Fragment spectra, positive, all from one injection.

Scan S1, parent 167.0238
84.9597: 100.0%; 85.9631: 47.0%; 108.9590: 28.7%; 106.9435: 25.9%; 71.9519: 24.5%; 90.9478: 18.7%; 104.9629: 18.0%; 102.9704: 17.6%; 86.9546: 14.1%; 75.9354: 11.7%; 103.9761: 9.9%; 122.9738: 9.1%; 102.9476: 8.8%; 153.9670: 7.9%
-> Likely inorganic or metal-containing ion. Eluted at 444 s.

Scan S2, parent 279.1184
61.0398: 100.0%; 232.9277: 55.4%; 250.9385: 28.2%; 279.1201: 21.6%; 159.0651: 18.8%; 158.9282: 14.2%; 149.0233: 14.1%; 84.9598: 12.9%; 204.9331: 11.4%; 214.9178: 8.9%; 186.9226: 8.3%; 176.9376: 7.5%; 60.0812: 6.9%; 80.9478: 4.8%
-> Unknown. Eluted at 448 s.

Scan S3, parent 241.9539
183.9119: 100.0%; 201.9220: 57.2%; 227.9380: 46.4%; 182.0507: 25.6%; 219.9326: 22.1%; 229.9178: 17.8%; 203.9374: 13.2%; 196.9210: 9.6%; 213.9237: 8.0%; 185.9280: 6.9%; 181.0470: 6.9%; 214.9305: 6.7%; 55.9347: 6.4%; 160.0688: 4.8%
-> Likely inorganic or metal-containing ion. Eluted at 453 s.

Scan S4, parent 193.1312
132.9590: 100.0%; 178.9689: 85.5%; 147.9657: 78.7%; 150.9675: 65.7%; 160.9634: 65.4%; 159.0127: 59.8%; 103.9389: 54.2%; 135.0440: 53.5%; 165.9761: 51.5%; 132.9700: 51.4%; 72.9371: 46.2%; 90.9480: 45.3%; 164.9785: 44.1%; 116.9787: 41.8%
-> Likely inorganic or metal-containing ion. Eluted at 451 s.

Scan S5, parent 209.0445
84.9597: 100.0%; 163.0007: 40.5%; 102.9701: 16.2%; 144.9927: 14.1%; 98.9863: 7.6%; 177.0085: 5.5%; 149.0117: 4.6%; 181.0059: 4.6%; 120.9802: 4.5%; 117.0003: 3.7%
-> Likely calcium adduct ion: CaC5H12N3O2Na+. Eluted at 450 s.

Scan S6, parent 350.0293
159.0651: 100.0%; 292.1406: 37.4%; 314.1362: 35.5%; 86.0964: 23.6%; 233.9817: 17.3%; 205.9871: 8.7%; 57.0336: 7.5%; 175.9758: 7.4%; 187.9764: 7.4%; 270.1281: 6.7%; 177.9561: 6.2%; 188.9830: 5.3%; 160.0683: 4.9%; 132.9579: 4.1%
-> Unknown. Eluted at 448 s.

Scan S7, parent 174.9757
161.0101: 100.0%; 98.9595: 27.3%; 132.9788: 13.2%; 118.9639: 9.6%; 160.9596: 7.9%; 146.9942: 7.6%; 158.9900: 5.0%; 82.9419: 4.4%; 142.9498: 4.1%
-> Likely inorganic or metal-containing ion. Eluted at 450 s.

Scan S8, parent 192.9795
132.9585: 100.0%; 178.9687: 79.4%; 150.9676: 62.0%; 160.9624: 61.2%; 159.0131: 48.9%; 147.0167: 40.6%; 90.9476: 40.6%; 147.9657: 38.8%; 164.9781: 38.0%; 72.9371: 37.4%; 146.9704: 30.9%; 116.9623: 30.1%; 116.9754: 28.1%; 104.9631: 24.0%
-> Likely inorganic or metal-containing ion. Eluted at 447 s.

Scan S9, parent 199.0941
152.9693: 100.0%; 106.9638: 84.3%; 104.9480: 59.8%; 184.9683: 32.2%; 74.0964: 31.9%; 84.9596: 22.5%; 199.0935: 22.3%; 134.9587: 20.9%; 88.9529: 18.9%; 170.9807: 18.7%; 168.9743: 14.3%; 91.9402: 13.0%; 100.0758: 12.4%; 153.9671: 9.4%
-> No annotation. Eluted at 448 s.

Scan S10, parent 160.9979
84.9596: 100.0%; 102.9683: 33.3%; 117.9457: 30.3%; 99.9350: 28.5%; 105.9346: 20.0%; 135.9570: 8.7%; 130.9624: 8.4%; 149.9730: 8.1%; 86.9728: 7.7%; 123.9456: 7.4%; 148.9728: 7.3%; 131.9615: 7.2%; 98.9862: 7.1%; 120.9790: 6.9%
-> Likely inorganic or metal-containing ion. Eluted at 441 s.

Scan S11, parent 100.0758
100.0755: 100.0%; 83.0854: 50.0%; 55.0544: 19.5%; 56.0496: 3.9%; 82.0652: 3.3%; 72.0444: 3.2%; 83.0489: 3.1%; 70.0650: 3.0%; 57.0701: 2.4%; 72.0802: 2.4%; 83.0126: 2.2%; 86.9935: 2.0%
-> Composition C5H10NO+; not identified further. Eluted at 453 s.

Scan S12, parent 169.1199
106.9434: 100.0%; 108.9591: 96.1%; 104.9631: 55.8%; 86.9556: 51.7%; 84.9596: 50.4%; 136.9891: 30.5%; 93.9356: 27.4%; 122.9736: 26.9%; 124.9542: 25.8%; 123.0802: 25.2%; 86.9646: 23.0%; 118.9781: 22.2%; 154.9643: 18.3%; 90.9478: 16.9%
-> Unassigned. Eluted at 452 s.

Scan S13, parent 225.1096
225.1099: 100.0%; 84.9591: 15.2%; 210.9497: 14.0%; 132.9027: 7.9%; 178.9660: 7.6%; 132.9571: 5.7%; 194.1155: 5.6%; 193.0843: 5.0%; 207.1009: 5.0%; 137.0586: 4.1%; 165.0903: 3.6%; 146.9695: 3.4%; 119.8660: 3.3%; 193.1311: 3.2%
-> Composition C10H18NaO4+; not identified further. This scan alone may not settle the call. Eluted at 453 s.

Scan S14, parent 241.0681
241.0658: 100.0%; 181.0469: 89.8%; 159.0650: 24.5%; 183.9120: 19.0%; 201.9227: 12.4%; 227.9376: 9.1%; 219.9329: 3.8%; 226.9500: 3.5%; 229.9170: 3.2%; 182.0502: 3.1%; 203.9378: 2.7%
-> Neutral losses: C2H4O2 to 181.0469. Eluted at 445 s.

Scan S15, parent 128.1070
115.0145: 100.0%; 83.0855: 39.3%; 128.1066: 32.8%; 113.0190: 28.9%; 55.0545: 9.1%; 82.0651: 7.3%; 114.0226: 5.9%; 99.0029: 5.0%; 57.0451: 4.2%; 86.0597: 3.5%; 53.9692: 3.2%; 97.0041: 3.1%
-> Best ion formula, uncertain: C7H14NO+. Much of the strong signal is not assigned to this ion. Eluted at 449 s.

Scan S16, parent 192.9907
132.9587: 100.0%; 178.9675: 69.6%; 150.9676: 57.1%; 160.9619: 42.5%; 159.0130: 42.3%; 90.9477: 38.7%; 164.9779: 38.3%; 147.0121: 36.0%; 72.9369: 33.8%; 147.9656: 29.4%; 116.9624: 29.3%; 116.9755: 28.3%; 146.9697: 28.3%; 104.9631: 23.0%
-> Likely inorganic or metal-containing ion. Eluted at 441 s.

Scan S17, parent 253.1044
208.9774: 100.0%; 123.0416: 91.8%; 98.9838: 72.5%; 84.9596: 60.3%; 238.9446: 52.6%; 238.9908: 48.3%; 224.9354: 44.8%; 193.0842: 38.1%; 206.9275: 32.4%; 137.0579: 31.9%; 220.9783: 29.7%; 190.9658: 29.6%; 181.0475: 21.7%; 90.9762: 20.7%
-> Likely inorganic or metal-containing ion. This scan alone may not settle the call. Eluted at 440 s.

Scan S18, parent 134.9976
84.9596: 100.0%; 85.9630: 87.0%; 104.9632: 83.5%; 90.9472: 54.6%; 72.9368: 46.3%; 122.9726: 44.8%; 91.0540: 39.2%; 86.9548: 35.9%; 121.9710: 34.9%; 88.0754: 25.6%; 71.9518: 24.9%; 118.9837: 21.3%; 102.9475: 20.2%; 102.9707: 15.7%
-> Likely inorganic or metal-containing ion. Eluted at 441 s.

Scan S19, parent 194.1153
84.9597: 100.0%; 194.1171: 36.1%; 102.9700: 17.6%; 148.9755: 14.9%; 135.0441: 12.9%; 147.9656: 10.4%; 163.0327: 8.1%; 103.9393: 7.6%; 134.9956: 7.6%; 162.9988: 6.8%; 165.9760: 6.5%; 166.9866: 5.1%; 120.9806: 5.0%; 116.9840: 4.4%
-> Composition C9H17NNaO2+; not identified further. Another ion of the same compound would help confirm this. Much of the strong signal is not assigned to this ion. Eluted at 443 s.

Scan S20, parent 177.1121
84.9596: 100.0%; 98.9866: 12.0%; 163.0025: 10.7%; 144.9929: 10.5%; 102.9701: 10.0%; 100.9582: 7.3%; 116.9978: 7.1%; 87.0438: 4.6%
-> Best ion formula, uncertain: C8H17O4+. Much of the strong signal is not assigned to this ion. Eluted at 446 s.

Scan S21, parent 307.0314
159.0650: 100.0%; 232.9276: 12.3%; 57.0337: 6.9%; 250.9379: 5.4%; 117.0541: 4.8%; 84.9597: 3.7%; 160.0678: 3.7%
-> Unknown. Eluted at 449 s.

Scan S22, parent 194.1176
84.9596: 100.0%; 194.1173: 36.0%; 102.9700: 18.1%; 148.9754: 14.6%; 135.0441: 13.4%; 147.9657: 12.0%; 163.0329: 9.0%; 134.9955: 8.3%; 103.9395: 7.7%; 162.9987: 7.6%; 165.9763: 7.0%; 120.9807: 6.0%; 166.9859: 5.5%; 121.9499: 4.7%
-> Best ion formula, uncertain: C11H16NO2+. This spectrum alone may not be enough to confirm it. Much of the strong signal is not assigned to this ion. Eluted at 452 s.

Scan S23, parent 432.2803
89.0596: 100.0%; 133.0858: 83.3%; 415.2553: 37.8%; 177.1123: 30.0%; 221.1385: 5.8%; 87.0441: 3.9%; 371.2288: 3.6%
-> Likely Nonaethylene glycol, OCCOCCOCCOCCOCCOCCOCCOCCOCCO (C18H38O10, [M+NH4]+). Class: Organooxygen compounds. Eluted at 443 s.
Candidates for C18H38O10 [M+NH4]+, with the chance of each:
Nonaethylene glycol, OCCOCCOCCOCCOCCOCCOCCOCCOCCO: 0.88
not listed: 0.12
Annotated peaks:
89.0596 C4H9O2+ (piece *CCOCCO)
133.0858 C6H13O3+ (piece *CCOCCOCCO)
177.1123 C8H17O4+ (piece *CCOCCOCCOCCO)
221.1385 C10H21O5+ (piece *CCOCCOCCOCCOCCO)

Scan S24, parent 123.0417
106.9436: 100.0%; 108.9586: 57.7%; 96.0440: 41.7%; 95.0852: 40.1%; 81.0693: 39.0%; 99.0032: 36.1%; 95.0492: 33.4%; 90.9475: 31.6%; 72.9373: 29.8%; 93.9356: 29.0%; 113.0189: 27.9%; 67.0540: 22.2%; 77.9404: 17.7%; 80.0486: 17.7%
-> No confident match or formula. Eluted at 449 s.

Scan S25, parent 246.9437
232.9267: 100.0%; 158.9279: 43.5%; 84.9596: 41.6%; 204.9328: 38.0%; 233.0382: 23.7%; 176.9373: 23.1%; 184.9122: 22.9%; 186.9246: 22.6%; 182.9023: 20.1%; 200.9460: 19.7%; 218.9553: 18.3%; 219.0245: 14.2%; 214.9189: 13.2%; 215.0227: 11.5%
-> Likely inorganic or metal-containing ion. Eluted at 446 s.

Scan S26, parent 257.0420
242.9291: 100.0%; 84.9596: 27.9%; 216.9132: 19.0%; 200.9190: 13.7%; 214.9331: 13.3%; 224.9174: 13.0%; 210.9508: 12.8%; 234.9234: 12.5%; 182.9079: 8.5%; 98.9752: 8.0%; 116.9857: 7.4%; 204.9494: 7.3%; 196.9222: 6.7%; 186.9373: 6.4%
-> Likely inorganic or metal-containing ion. Eluted at 447 s.

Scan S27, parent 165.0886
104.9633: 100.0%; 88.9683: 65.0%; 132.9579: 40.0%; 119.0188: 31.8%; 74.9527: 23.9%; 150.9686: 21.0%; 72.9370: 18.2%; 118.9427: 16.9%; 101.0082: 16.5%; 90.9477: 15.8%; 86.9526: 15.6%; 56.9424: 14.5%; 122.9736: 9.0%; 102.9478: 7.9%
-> Likely inorganic or metal-containing ion. Eluted at 441 s.

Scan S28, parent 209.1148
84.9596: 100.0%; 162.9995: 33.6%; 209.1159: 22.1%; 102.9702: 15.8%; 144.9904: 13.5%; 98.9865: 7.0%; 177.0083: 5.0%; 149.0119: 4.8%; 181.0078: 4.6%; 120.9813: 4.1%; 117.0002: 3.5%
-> Best ion formula, uncertain: C10H18NaO3+. This spectrum alone may not be enough to confirm it. Much of the strong signal is not assigned to this ion. Eluted at 450 s.

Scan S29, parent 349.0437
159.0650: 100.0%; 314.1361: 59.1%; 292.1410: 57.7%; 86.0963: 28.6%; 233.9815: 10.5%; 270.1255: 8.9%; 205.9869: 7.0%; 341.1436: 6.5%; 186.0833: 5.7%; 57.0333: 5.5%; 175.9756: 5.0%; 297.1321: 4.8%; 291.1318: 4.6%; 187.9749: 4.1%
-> Unassigned. Eluted at 449 s.

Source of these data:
Source: Mus musculus
Instrument: Q Exactive HF
Study design: Metabolomic profiling of mouse pancreatic islets exposed to inorganic arsenic and its metabolites to find metabolic pathways linked to impaired insulin secretion and diabetes.
Run details: material: pancreatic islets
Dataset: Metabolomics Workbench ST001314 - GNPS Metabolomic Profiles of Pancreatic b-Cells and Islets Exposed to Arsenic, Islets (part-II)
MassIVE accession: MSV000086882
